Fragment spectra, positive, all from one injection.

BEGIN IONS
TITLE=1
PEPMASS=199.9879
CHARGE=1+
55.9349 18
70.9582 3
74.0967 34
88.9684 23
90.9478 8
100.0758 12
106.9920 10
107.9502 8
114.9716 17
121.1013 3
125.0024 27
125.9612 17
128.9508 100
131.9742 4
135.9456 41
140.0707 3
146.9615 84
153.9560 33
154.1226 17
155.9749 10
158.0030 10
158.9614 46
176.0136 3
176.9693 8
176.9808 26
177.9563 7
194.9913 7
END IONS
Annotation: Likely inorganic or metal-containing ion. Confidence 0.80. Retention time: 111 s.

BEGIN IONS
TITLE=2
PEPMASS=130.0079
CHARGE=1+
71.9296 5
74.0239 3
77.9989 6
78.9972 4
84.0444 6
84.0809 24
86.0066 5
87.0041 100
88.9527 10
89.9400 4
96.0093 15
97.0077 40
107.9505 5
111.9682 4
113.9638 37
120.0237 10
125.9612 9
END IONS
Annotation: No annotation. Retention time: 109 s.

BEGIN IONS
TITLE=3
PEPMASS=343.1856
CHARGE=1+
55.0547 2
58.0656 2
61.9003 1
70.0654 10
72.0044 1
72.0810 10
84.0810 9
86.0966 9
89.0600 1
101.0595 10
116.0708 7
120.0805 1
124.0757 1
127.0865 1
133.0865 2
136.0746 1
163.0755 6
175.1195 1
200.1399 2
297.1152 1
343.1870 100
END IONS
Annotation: Ion formula probably C16H27N2O6+. Another ion of the same compound would help confirm this. Confidence 0.79. Retention time: 115 s.
Peak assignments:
55.0547 C4H7+
58.0656 C3H8N+
70.0654 C4H8N+
72.0810 C4H10N+
84.0810 C5H10N+
86.0966 C5H12N+
89.0600 C4H9O2+
101.0595 C5H9O2+
116.0708 C5H10NO2+
120.0805 C8H10N+
124.0757 C7H10NO+
127.0865 C6H11N2O+
133.0865 C6H13O3+
163.0755 C10H11O2+ loss of C6H16N2O4
343.1870 precursor

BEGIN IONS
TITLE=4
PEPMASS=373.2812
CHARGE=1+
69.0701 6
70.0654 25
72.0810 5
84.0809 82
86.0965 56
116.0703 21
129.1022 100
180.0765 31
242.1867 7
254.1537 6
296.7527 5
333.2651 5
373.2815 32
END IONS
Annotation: [M+H]+ of C18H36N4O4; a weak lead is Leu-Lys-Leu, CC(C)CC(N)C(=O)NC(CCCCN)C(=O)NC(CC(C)C)C(=O)O or something close to it. Class: Polypeptides. Confidence 0.52. Retention time: 110 s.
Peak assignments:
69.0701 C5H9+
70.0654 C4H8N+
72.0810 C4H10N+
84.0809 C5H10N+
86.0965 C5H12N+
116.0703 C5H10NO2+
129.1022 C6H13N2O+
180.0765 C8H10N3O2+ loss of C10H27NO2
242.1867 C12H24N3O2+ loss of C6H13NO2
373.2815 precursor

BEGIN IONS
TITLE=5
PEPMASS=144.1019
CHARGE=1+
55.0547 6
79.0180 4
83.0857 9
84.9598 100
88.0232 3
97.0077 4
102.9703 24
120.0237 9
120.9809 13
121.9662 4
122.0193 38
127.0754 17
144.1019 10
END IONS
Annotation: Ion formula probably C7H14NO2+. Much of the strong signal is not assigned to this ion. Retention time: 107 s.

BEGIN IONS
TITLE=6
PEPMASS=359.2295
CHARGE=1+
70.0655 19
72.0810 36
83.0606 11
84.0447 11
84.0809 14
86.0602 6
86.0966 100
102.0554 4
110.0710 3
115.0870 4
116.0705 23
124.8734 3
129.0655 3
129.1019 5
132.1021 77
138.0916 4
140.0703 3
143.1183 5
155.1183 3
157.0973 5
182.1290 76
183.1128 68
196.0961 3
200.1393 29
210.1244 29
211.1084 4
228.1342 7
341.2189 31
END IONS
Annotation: [M+H]+ of C16H30N4O5; a weak lead is Gln-Val-Leu, CC(C)CC(NC(=O)C(NC(=O)C(N)CCC(N)=O)C(C)C)C(=O)O or something close to it. Confidence 0.51. Retention time: 109 s.
Peak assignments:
70.0655 C4H8N+
72.0810 C4H10N+
83.0606 C4H7N2+
84.0447 C4H6NO+
84.0809 C5H10N+
86.0602 C4H8NO+
86.0966 C5H12N+
116.0705 C5H10NO2+
129.1019 C6H13N2O+
132.1021 C6H14NO2+
143.1183 C7H15N2O+
157.0973 C7H13N2O2+
182.1290 C9H16N3O+ loss of C7H15NO4
183.1128 C9H15N2O2+ loss of C7H16N2O3
200.1393 C9H18N3O2+ loss of C7H13NO3
210.1244 C10H16N3O2+ loss of C6H15NO3
211.1084 C10H15N2O3+ loss of C6H16N2O2
228.1342 C10H18N3O3+ loss of C6H13NO2
341.2189 C16H29N4O4+ loss of H2O
Possible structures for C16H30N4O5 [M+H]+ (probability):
0.33 Gln-Val-Leu, CC(C)CC(NC(=O)C(NC(=O)C(N)CCC(N)=O)C(C)C)C(=O)O
0.12 Gln-Val-Ile, CCC(C)C(NC(=O)C(NC(=O)C(N)CCC(N)=O)C(C)C)C(=O)O
0.55 not listed

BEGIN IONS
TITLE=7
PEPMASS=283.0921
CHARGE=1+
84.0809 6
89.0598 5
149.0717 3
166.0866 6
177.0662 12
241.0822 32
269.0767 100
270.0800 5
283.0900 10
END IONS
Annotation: Ion formula probably C12H15N2O6+. Confidence 0.57. Retention time: 104 s.
Peak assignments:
84.0809 C5H10N+ loss of C7H5NO6
89.0598 C4H9O2+ loss of C8H6N2O4
166.0866 C9H12NO2+ loss of C3H3NO4
177.0662 C9H9N2O2+ loss of C3H6O4
241.0822 C10H13N2O5+ loss of C2H2O
269.0767 C11H13N2O6+ loss of CH2
283.0900 precursor

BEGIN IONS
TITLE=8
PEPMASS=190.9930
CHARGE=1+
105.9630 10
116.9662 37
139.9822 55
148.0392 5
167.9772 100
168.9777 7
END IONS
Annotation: Likely inorganic or metal-containing ion. Confidence 0.80. Retention time: 116 s.

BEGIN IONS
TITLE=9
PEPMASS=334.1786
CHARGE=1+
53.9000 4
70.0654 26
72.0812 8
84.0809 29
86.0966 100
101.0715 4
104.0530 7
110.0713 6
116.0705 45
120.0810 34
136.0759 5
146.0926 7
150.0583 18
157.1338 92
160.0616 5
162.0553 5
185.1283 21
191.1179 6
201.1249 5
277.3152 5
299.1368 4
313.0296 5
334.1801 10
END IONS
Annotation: [M+H]+ of C14H27N3O4S; a weak lead is Ala-Leu-Met, CSCCC(NC(=O)C(CC(C)C)NC(=O)C(C)N)C(=O)O or something close to it. Confidence 0.51. Retention time: 114 s.
Peak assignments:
70.0654 C4H8N+
72.0812 C4H10N+
84.0809 C5H10N+
86.0966 C5H12N+
101.0715 C4H9N2O+
104.0530 C4H10NS+
110.0713 C5H8N3+
116.0705 C5H10NO2+
120.0810 C8H10N+
136.0759 C8H10NO+ loss of C6H18N2O3S
146.0926 C5H12N3O2+ loss of C9H16O2S
150.0583 C5H12NO2S+ loss of C9H16N2O2
157.1338 C8H17N2O+ loss of C6H11NO3S
162.0553 C9H8NO2+ loss of C5H20N2O2S
185.1283 C9H17N2O2+ loss of C5H11NO2S
191.1179 C11H15N2O+ loss of C3H13NO3S
334.1801 precursor
Possible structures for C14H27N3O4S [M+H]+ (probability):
0.20 Ala-Leu-Met, CSCCC(NC(=O)C(CC(C)C)NC(=O)C(C)N)C(=O)O
0.12 Ala-Ile-Met, CCC(C)C(NC(=O)C(C)N)C(=O)NC(CCSC)C(=O)O
0.68 not listed

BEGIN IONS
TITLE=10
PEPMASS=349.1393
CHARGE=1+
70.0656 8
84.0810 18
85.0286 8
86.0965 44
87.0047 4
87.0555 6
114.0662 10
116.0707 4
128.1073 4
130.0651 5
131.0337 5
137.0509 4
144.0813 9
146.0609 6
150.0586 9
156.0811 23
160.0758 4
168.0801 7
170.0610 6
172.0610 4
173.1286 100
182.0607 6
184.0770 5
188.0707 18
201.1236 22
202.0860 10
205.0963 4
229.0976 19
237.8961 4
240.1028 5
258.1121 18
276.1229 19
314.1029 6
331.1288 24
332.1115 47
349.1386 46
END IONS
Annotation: Ion formula C17H21N2O6+; adduct and structure open. Confidence 1.00. Retention time: 110 s.
Peak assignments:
70.0656 C4H8N+
84.0810 C5H10N+
85.0286 C4H5O2+
86.0965 C5H12N+
87.0555 C3H7N2O+
116.0707 C5H10NO2+
128.1073 C7H14NO+
130.0651 C9H8N+
131.0337 C5H7O4+
144.0813 C10H10N+
146.0609 C9H8NO+
156.0811 C11H10N+ loss of C6H11NO6
160.0758 C10H10NO+ loss of C7H11NO5
168.0801 C12H10N+ loss of C5H11NO6
170.0610 C11H8NO+ loss of C6H13NO5
182.0607 C12H8NO+ loss of C5H13NO5
188.0707 C11H10NO2+ loss of C6H11NO4
201.1236 C9H17N2O3+ loss of C8H4O3
202.0860 C12H12NO2+ loss of C5H9NO4
205.0963 C11H13N2O2+ loss of C6H8O4
229.0976 C13H13N2O2+ loss of C4H8O4
240.1028 C15H14NO2+ loss of C2H7NO4
258.1121 C15H16NO3+ loss of C2H5NO3
276.1229 C15H18NO4+ loss of C2H3NO2
314.1029 C17H16NO5+ loss of H2O + NH3
331.1288 C17H19N2O5+ loss of H2O
332.1115 C17H18NO6+ loss of NH3
349.1386 precursor

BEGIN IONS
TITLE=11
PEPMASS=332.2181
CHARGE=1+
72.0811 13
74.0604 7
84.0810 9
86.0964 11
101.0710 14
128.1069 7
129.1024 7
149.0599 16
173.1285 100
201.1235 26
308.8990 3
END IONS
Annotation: Likely formula C15H29N3O5 ([M+H]+, ion C15H30N3O5+). Confidence 0.97. Retention time: 111 s.
Peak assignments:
72.0811 C4H10N+
74.0604 C3H8NO+
84.0810 C5H10N+
86.0964 C5H12N+
101.0710 C4H9N2O+
128.1069 C7H14NO+
129.1024 C6H13N2O+
149.0599 C9H9O2+ loss of C6H21N3O3
173.1285 C8H17N2O2+ loss of C7H13NO3
201.1235 C9H17N2O3+ loss of C6H13NO2
Possible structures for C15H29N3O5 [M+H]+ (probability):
0.21 Thr-Val-Leu, CC(C)CC(NC(=O)C(NC(=O)C(N)C(C)O)C(C)C)C(=O)O
0.09 Thr-Val-Ile, CCC(C)C(NC(=O)C(NC(=O)C(N)C(C)O)C(C)C)C(=O)O
0.70 not listed

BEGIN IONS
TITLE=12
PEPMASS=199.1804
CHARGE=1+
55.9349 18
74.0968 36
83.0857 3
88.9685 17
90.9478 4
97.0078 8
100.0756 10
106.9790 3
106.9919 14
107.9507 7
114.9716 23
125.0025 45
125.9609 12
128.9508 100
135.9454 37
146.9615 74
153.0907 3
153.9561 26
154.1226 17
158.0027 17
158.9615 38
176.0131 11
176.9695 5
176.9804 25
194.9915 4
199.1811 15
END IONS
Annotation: Ion formula probably C11H23N2O+. Possibly formed in the source. Much of the strong signal is not assigned to this ion. Retention time: 109 s.

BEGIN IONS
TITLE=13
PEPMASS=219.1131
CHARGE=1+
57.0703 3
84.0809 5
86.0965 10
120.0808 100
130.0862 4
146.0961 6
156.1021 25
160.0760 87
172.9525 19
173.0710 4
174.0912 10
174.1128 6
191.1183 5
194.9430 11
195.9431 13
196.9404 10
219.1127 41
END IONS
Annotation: Ion formula probably C12H15N2O2+. Confidence 0.79. Retention time: 112 s.
Peak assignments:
84.0809 C5H10N+ loss of C7H5NO2
120.0808 C8H10N+ loss of C4H5NO2
130.0862 C6H12NO2+ loss of C6H3N
146.0961 C10H12N+ loss of C2H3NO2
160.0760 C10H10NO+ loss of C2H5NO
173.0710 C10H9N2O+ loss of C2H6O
174.0912 C11H12NO+ loss of CH3NO
191.1183 C11H15N2O+ loss of CO
219.1127 precursor

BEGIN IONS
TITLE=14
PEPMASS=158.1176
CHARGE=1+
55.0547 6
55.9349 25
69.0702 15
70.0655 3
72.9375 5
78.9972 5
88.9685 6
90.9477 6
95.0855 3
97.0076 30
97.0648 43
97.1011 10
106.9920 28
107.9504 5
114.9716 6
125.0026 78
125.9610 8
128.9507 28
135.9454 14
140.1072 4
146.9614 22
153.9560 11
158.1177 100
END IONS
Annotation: Ion formula C8H16NO2+; adduct and structure open. This scan alone may not settle the call. Much of the strong signal is not assigned to this ion. Retention time: 112 s.

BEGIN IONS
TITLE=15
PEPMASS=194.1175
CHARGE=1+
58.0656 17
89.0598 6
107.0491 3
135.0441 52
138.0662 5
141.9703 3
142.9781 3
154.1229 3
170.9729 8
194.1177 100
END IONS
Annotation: Tentatively (4-carboxyphenyl)methyl-trimethylazanium, C[N+](C)(C)Cc1ccc(C(=O)O)cc1 (C11H16NO2, [M]+). Confidence 0.54. Retention time: 103 s.
Peak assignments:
58.0656 C3H8N+ loss of C8H8O2
107.0491 C7H7O+ loss of C4H9NO
135.0441 C8H7O2+ loss of C3H9N
194.1177 precursor
Possible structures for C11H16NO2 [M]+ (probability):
0.54 (4-carboxyphenyl)methyl-trimethylazanium, C[N+](C)(C)Cc1ccc(C(=O)O)cc1
0.06 (3-carboxyphenyl)methyl-trimethylazanium, C[N+](C)(C)Cc1cccc(C(=O)O)c1
0.40 not listed

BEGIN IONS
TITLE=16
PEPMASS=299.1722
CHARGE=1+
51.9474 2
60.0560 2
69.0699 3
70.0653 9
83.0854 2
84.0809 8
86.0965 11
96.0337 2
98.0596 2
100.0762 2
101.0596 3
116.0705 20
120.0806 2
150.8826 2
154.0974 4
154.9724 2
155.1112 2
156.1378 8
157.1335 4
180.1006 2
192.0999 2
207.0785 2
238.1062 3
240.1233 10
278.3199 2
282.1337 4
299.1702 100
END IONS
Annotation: Small ions: 157.1335 C8H17N2O+, 154.0974 C7H12N3O+, 120.0806 C8H10N+, 116.0705 C5H10NO2+, 100.0762 C5H10NO+, 86.0965 C5H12N+, 84.0809 C5H10N+, 83.0854 C6H11+, 70.0653 C4H8N+, 69.0699 C5H9+. Commonly read as 86.0965 (leucine or isoleucine immonium), 84.0809 (lysine or pipecolate immonium), 70.0653 (proline immonium), though other structures fit. Retention time: 104 s.

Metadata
Source: Homo sapiens
Acquired on: Q Exactive
Material: stool
Method: C18 RP UHPLC positive, Q Exactive
Treatment: stored dry (no buffer)
Study: Neurogerm Core buffer-stored samples.
